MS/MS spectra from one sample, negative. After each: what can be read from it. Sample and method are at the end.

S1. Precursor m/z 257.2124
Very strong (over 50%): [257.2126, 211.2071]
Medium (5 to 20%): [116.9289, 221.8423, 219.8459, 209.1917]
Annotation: Mass differences fit CH2O2 to 211.2071. Ranked ion formulas (unconfirmed): C15H29O3- (score 0.92, explains 44%). If C15H29O3-: assigned ions: 211.2071 C14H27O-, 209.1917 C14H25O-. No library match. Energy setting: 27.5.

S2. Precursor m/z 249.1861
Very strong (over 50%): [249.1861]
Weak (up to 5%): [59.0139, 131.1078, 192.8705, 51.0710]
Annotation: Ion C16H25O2-, likely [M-H]- of C16H26O2; structure open. Energy setting: 27.5.
Assigned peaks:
- 59.0139 C2H3O2-
- 131.1078 C7H15O2-
- 249.1861 precursor

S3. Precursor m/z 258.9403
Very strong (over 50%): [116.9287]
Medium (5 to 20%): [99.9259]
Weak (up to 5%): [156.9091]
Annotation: Likely inorganic or metal-containing ion. Energy setting: 27.5.

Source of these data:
Species named by the depositors: Cycas revoluta
Mass spectrometer: Q Exactive
Title: Reference metabolome of Cycas revoluta, several tissues, redundant spectra removed
